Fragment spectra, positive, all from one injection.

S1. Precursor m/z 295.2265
>50%: 277.2159 [C18H29O2+ (H2O lost)], 151.1116 [C10H15O+]. 15-50%: 179.1428 [C12H19O+], 135.1167 [C10H15+], 109.1014 [C8H13+], 107.0858 [C8H11+], 99.0808 [C6H11O+], 95.0859 [C7H11+], 93.0703 [C7H9+], 81.0704 [C6H9+].
Tentatively the lipid FA 18:3;O (C18H30O3, [M+H]+). Confidence 0.55. tR 5.3 min.

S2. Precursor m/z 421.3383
>50%: 421.3400 [C23H46N2NaO3+ (precursor)], 320.2944 [C21H38NO+]. 15-50%: 363.3342 [C21H44N2NaO+ (C2H2O2 lost)], 318.2762 [C19H37NNaO+], 296.2943 [C19H38NO+], 126.0527 [C4H9NNaO2+]. <15%: 364.3372, 319.2793, 95.0860 [C7H11+], 81.0704 [C6H9+].
Tentatively pendecamaine, CCCCCCCCCCCCCCCC(=O)NCCC[N+](C)(C)CC(=O)[O-] or a related isomer (C23H46N2O3, [M+Na]+). Class: Carboxylic acids and derivatives. This ion alone may not settle the call. Confidence 0.66. tR 5.2 min.

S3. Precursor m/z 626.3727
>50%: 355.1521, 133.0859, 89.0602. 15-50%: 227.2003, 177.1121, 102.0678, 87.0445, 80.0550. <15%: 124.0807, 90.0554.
Small ions: 133.0859 C6H13O3+, 90.0554 C3H8NO2+, 89.0602 C4H9O2+, 87.0445 C4H7O2+. Often a marker: 133.0859 (polyethylene glycol unit), 89.0602 (polyethylene glycol unit); isomers are possible. Formula: undetermined. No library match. tR 5.2 min.

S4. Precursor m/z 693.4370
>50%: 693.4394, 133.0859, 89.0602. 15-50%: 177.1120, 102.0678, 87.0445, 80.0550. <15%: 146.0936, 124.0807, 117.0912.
Small ions: 133.0859 C6H13O3+, 117.0912 C6H13O2+, 89.0602 C4H9O2+, 87.0445 C4H7O2+. Often a marker: 133.0859 (polyethylene glycol unit), 89.0602 (polyethylene glycol unit); isomers are possible. Formula: undetermined. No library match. tR 5.2 min.

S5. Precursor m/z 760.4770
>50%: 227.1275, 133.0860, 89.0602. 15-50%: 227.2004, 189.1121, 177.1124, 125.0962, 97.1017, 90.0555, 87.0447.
Small ions: 133.0860 C6H13O3+, 125.0962 C8H13O+, 97.1017 C7H13+, 90.0555 C3H8NO2+, 89.0602 C4H9O2+, 87.0447 C4H7O2+. Often a marker: 133.0860 (polyethylene glycol unit), 89.0602 (polyethylene glycol unit); isomers are possible. Formula: undetermined. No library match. tR 5.2 min.

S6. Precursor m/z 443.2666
>50%: 89.0602 [C4H9O2+]. 15-50%: 363.3099 [C20H43O5+ (SO3 lost)], 195.1225 [C8H19O5+], 133.0859 [C6H13O3+], 85.1017 [C6H13+]. <15%: 364.3131, 177.1119 [C8H17O4+], 151.0963 [C6H15O4+], 107.0705 [C4H11O3+], 90.0634.
[M+H]+ of C20H42O8S; probably CCCCCCCCCCCCOCCOCCOCCOCCOS(=O)(=O)O or a near isomer. Class: Organic sulfuric acids and derivatives. Confidence 0.73. tR 5.3 min.
Ranked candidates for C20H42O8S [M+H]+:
  CCCCCCCCCCCCOCCOCCOCCOCCOS(=O)(=O)O: 73%
  something else: 27%

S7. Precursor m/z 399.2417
>50%: 151.0963 [C6H15O4+], 89.0602 [C4H9O2+]. 15-50%: 319.2838 [C18H39O4+ (SO3 lost)], 296.2943, 199.0728, 133.0859 [C6H13O3+], 85.1017 [C6H13+]. <15%: 299.1613, 297.2976, 101.0964 [C6H13O+].
Tentatively 2-[2-(2-dodecoxyethoxy)ethoxy]ethyl hydrogen sulfate, CCCCCCCCCCCCOCCOCCOCCOS(=O)(=O)O or a related isomer (C18H38O7S, [M+H]+). Class: Organic sulfuric acids and derivatives. Confidence 0.63. tR 5.3 min.
Ranked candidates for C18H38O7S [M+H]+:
  2-[2-(2-dodecoxyethoxy)ethoxy]ethyl hydrogen sulfate, CCCCCCCCCCCCOCCOCCOCCOS(=O)(=O)O: 63%
  something else: 37%

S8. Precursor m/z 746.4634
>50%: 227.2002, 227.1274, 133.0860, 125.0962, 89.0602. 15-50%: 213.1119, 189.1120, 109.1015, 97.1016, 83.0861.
Small ions: 133.0860 C6H13O3+, 125.0962 C8H13O+, 109.1015 C8H13+, 97.1016 C7H13+, 89.0602 C4H9O2+, 83.0861 C6H11+. Often a marker: 133.0860 (polyethylene glycol unit), 89.0602 (polyethylene glycol unit); isomers are possible. Formula: undetermined. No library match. tR 5.1 min.

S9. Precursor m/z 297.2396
>50%: 297.2398 [C16H34NaO3+ (precursor)]. <15%: 279.2318, 135.1169 [C10H15+], 121.1013 [C9H13+], 109.1014 [C8H13+], 107.0859 [C8H11+], 97.1016 [C7H13+], 95.0860 [C7H11+], 83.0861 [C6H11+], 81.0704 [C6H9+].
Ion C16H34NaO3+, likely [M+Na]+ of C16H34O3; structure open. This ion alone may not settle the call. Confidence 0.73. tR 5.3 min.

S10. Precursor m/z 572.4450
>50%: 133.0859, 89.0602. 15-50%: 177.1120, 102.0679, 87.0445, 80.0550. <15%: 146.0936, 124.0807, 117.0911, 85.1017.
Small ions: 133.0859 C6H13O3+, 117.0911 C6H13O2+, 89.0602 C4H9O2+, 87.0445 C4H7O2+, 85.1017 C6H13+. Often a marker: 133.0859 (polyethylene glycol unit), 89.0602 (polyethylene glycol unit); isomers are possible. Formula: undetermined. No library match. tR 5.2 min.

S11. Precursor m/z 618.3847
>50%: 227.1274 [C12H19O4+], 189.1119 [C9H17O4+], 125.0962 [C8H13O+]. 15-50%: 585.3244, 415.2316 [C21H35O8+], 397.2214 [C21H33O7+], 133.0860 [C6H13O3+], 107.0858 [C8H11+], 97.1016 [C7H13+], 89.0602 [C4H9O2+].
Tentative composition C31H56NO11+. tR 5.1 min.

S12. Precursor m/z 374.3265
>50%: 255.2316 [C16H31O2+]. 15-50%: 374.3260 [C21H44NO4+ (precursor)], 256.2349. <15%: 95.0859.
[M]+ of C21H44NO4; probably bis(2-hydroxyethyl)-methyl-(2-tetradecanoyloxyethyl)azanium, CCCCCCCCCCCCCC(=O)OCC[N+](C)(CCO)CCO or a near isomer. Confidence 0.73. tR 5.2 min.
Ranked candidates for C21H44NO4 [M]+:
  bis(2-hydroxyethyl)-methyl-(2-tetradecanoyloxyethyl)azanium, CCCCCCCCCCCCCC(=O)OCC[N+](C)(CCO)CCO: 73%
  something else: 27%

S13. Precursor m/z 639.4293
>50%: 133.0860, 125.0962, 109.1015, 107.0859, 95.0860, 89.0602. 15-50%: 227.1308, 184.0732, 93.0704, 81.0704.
Small ions: 133.0860 C6H13O3+, 125.0962 C8H13O+, 109.1015 C8H13+, 107.0859 C8H11+, 95.0860 C7H11+, 93.0704 C7H9+, 89.0602 C4H9O2+, 81.0704 C6H9+. Often a marker: 133.0860 (polyethylene glycol unit), 89.0602 (polyethylene glycol unit); isomers are possible. Formula: undetermined. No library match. tR 5.2 min.

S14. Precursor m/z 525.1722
>50%: 199.1722, 125.0962 [C8H13O+], 109.1015 [C8H13+], 107.0857 [C8H11+], 99.0444 [C5H7O2+], 95.0860 [C7H11+]. 15-50%: 133.1011 [C10H13+], 93.0703 [C7H9+], 89.0602 [C4H9O2+], 81.0705 [C6H9+].
Ion C26H30NaO10+, likely [M+Na]+ of C26H30O10; structure open. This ion alone may not settle the call. Confidence 0.73. tR 5.1 min.

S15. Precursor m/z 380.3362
>50%: 89.0602. 15-50%: 363.3100 [C20H43O5+ (NH3 lost)], 195.1225 [C8H19O5+], 133.0859, 85.1017 [C6H13+]. <15%: 364.3134, 177.1120, 151.0964 [C6H15O4+], 107.0705 [C4H11O3+], 90.0635.
[M+NH4]+ of C20H42O5; probably 3,6,9,12-Tetraoxatetracosan-1-ol, CCCCCCCCCCCCOCCOCCOCCOCCO or a near isomer. Class: Organooxygen compounds. Confidence 0.82. tR 5.3 min.
Ranked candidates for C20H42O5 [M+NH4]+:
  3,6,9,12-Tetraoxatetracosan-1-ol, CCCCCCCCCCCCOCCOCCOCCOCCO: 82%
  2-[2-[2-[2-(3-methylundecoxy)ethoxy]ethoxy]ethoxy]ethanol, CCCCCCCCC(C)CCOCCOCCOCCOCCO: 6%
  something else: 12%

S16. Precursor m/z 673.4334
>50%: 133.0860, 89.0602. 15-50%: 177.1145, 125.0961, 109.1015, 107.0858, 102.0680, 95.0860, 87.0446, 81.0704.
Small ions: 133.0860 C6H13O3+, 125.0961 C8H13O+, 109.1015 C8H13+, 107.0858 C8H11+, 95.0860 C7H11+, 89.0602 C4H9O2+, 87.0446 C4H7O2+, 81.0704 C6H9+. Often a marker: 133.0860 (polyethylene glycol unit), 89.0602 (polyethylene glycol unit); isomers are possible. Formula: undetermined. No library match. tR 5.2 min.

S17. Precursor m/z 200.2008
>50%: 200.2008 [C12H26NO+ (precursor)]. <15%: 116.1072 [C6H14NO+ (C6H12 lost)], 109.1014 [C8H13+ (C4H13NO lost)], 102.0917 [C5H12NO+ (C7H14 lost)], 100.0763 [C5H10NO+], 97.1015 [C7H13+], 95.0870, 88.0762 [C4H10NO+], 83.0861 [C6H11+], 81.0704 [C6H9+].
[M+H]+ of C12H25NO; probably Dodecanamide, CCCCCCCCCCCC(N)=O or a near isomer. Confidence 0.74. tR 5.1 min.
Ranked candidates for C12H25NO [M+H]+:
  Dodecanamide, CCCCCCCCCCCC(N)=O: 74%
  something else: 26%

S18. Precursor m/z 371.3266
>50%: 268.2632 [C17H34NO+]. 15-50%: 269.2665, 85.0289 [C4H5O2+]. <15%: 129.0546, 111.0443 [C6H7O2+], 109.1014 [C8H13+], 101.0600 [C5H9O2+], 97.1015, 95.0859 [C7H11+], 81.0705.
Tentative composition C21H43N2O3+. Confidence 0.81. tR 5.2 min.

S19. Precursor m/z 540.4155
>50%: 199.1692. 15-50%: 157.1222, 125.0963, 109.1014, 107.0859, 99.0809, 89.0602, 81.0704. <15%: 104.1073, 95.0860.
Small ions: 125.0963 C8H13O+, 109.1014 C8H13+, 107.0859 C8H11+, 104.1073 C5H14NO+, 99.0809 C6H11O+, 95.0860 C7H11+, 89.0602 C4H9O2+, 81.0704 C6H9+. Often a marker: 89.0602 (polyethylene glycol unit); isomers are possible. Formula: undetermined. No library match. tR 5.1 min.

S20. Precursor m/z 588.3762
>50%: 227.1275 [C12H19O4+], 189.1120 [C9H17O4+], 125.0962 [C8H13O+], 97.1016 [C7H13+]. 15-50%: 109.1014 [C8H13+], 107.0858 [C8H11+], 95.0860 [C7H11+], 89.0602 [C4H9O2+], 83.0861 [C6H11+], 81.0705 [C6H9+].
Tentative composition C30H54NO10+. The call may need more than this one scan. Confidence 0.56. tR 5.1 min.

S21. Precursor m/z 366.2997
>50%: 106.0865 [C4H12NO2+]. 15-50%: 88.0761 [C4H10NO+]. <15%: 366.2997 [C22H40NO3+ (precursor)], 348.2889, 305.2470, 107.0904, 95.0859, 93.0703, 89.0793, 81.0704.
Tentatively the lipid FA 18:3 amide of diethanolamine (C22H39NO3, [M+H]+). Confidence 0.65. tR 5.3 min.

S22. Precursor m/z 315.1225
>50%: 149.0596 [C9H9O2+]. 15-50%: 105.0338 [C7H5O+]. <15%: 187.1116 [C13H15O+], 150.0630, 90.0554, 88.0762.
[M+H]+ of C18H18O5; probably Diethylene glycol dibenzoate, O=C(OCCOCCOC(=O)c1ccccc1)c1ccccc1 or a near isomer. Confidence 0.89. tR 5.1 min.
Ranked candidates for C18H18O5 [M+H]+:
  Diethylene glycol dibenzoate, O=C(OCCOCCOC(=O)c1ccccc1)c1ccccc1: 42%
  something else: 58%

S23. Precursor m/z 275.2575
>50%: 107.0706 [C4H11O3+], 89.0602. 15-50%: 85.1017 [C6H13+]. <15%: 195.1377, 135.1167 [C10H15+], 121.1013 [C9H13+], 95.0859 [C7H11+], 93.0703 [C7H9+], 90.0554, 81.0704 [C6H9+].
[M+H]+ of C16H34O3; probably 2-(2-dodecoxyethoxy)ethanol, CCCCCCCCCCCCOCCOCCO or a near isomer. Class: Organooxygen compounds. Confidence 0.71. tR 5.3 min.
Ranked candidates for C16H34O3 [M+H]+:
  2-(2-dodecoxyethoxy)ethanol, CCCCCCCCCCCCOCCOCCO: 71%
  something else: 29%

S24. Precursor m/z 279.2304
>50%: 149.0232, 109.1014 [C8H13+], 95.0860 [C7H11+], 81.0705 [C6H9+]. 15-50%: 135.1168 [C10H15+], 133.0650 [C9H9O+], 123.1170 [C9H15+], 121.1013 [C9H13+], 107.0858 [C8H11+], 93.0703 [C7H9+].
Composition C18H31O2+; not identified further. Class: Fatty Acyls. Confidence 1.00. tR 5.2 min.

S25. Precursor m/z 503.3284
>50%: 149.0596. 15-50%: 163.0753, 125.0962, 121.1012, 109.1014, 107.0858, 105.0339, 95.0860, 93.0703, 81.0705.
Small ions: 125.0962 C8H13O+, 121.1012 C9H13+, 109.1014 C8H13+, 107.0858 C8H11+, 95.0860 C7H11+, 93.0703 C7H9+, 81.0705 C6H9+. Formula: undetermined. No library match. tR 5.1 min.

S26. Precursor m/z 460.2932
>50%: 363.3100 [C20H43O5+ (H3NO3S lost)], 89.0602 [C4H9O2+]. 15-50%: 364.3134, 195.1226 [C8H19O5+], 133.0859 [C6H13O3+]. <15%: 177.1120 [C8H17O4+], 151.0963 [C6H15O4+], 107.0705 [C4H11O3+], 90.0634, 85.1017 [C6H13+].
[M+NH4]+ of C20H42O8S; probably CCCCCCCCCCCCOCCOCCOCCOCCOS(=O)(=O)O or a near isomer. Class: Organic sulfuric acids and derivatives. Confidence 0.75. tR 5.3 min.
Ranked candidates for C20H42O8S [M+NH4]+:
  CCCCCCCCCCCCOCCOCCOCCOCCOS(=O)(=O)O: 75%
  something else: 25%

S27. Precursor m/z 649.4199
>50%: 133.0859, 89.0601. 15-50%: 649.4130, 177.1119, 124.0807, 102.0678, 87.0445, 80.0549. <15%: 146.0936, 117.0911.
Small ions: 117.0911 C6H13O2+, 89.0601 C4H9O2+, 87.0445 C4H7O2+. Often a marker: 89.0601 (polyethylene glycol unit); isomers are possible. Formula: undetermined. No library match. tR 5.2 min.

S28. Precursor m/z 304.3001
>50%: 304.2995 [C21H38N+ (precursor)], 91.0547 [C7H7+]. 15-50%: 136.1121 [C9H14N+]. <15%: 287.2049, 212.2373 [C14H30N+ (C7H8 lost)], 137.1156, 119.0857 [C9H11+], 95.0860 [C7H11+], 93.0704 [C7H9+], 81.0705 [C6H9+].
Ion C21H38N+, likely [M]+ of C21H38N; structure open. Class: Benzene and substituted derivatives. Confidence 0.72. tR 5.2 min.
Ranked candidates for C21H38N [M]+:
  benzyl-dodecan-2-yl-dimethylazanium, CCCCCCCCCCC(C)[N+](C)(C)Cc1ccccc1: 30%
  Benzododecinium, CCCCCCCCCCCC[N+](C)(C)Cc1ccccc1: 8%
  something else: 62%

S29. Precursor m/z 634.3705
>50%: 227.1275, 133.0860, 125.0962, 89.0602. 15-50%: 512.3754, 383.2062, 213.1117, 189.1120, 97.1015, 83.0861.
Small ions: 133.0860 C6H13O3+, 125.0962 C8H13O+, 97.1015 C7H13+, 89.0602 C4H9O2+, 83.0861 C6H11+. Often a marker: 133.0860 (polyethylene glycol unit), 89.0602 (polyethylene glycol unit); isomers are possible. Formula: undetermined. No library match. tR 5.2 min.

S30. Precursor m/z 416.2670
>50%: 319.2838 [C18H39O4+ (H3NO3S lost)], 151.0963 [C6H15O4+], 89.0602 [C4H9O2+]. 15-50%: 320.2871, 133.0859 [C6H13O3+], 85.1017 [C6H13+]. <15%: 257.2471, 152.0997, 107.0705 [C4H11O3+], 90.0634.
[M+NH4]+ of C18H38O7S; probably 2-[2-(2-dodecoxyethoxy)ethoxy]ethyl hydrogen sulfate, CCCCCCCCCCCCOCCOCCOCCOS(=O)(=O)O or a near isomer. Class: Organic sulfuric acids and derivatives. Confidence 0.70. tR 5.3 min.
Ranked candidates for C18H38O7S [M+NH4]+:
  2-[2-(2-dodecoxyethoxy)ethoxy]ethyl hydrogen sulfate, CCCCCCCCCCCCOCCOCCOCCOS(=O)(=O)O: 70%
  something else: 30%

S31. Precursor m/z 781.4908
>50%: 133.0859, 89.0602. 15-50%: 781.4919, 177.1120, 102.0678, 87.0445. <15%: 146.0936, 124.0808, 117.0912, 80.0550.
Small ions: 133.0859 C6H13O3+, 117.0912 C6H13O2+, 89.0602 C4H9O2+, 87.0445 C4H7O2+. Often a marker: 133.0859 (polyethylene glycol unit), 89.0602 (polyethylene glycol unit); isomers are possible. Formula: undetermined. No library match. tR 5.2 min.

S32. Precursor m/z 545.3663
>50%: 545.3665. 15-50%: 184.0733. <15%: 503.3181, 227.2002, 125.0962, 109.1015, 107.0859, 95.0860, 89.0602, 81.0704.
Small ions: 125.0962 C8H13O+, 109.1015 C8H13+, 107.0859 C8H11+, 95.0860 C7H11+, 89.0602 C4H9O2+, 81.0704 C6H9+. Often a marker: 89.0602 (polyethylene glycol unit); isomers are possible. Formula: undetermined. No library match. tR 5.1 min.

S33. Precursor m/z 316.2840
>50%: 106.0865 [C4H12NO2+]. 15-50%: 316.2841 [C18H38NO3+ (precursor)], 255.2314 [C16H31O2+ (C2H7NO lost)], 88.0761 [C4H10NO+]. <15%: 298.2736, 256.2349, 107.0897, 89.0793.
Tentatively N,N-bis(2-hydroxyethyl)tetradecanamide, CCCCCCCCCCCCCC(=O)N(CCO)CCO or a related isomer (C18H37NO3, [M+H]+). Class: Fatty Acyls. Confidence 0.64. tR 5.3 min.
Ranked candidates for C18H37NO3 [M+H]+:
  N,N-bis(2-hydroxyethyl)tetradecanamide, CCCCCCCCCCCCCC(=O)N(CCO)CCO: 64%
  something else: 36%

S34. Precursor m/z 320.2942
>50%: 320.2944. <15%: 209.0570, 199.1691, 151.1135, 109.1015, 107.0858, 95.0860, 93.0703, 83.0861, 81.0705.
Tentative composition C21H38NO+. This scan alone may not settle the call. tR 5.1 min.

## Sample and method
Listed for the study as a whole: Homo sapiens, environmental samples
MS platform: Orbitrap (Q-Exactive)
Study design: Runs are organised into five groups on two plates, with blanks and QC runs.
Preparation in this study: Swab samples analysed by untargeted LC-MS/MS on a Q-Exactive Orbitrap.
Material: swab
Accession: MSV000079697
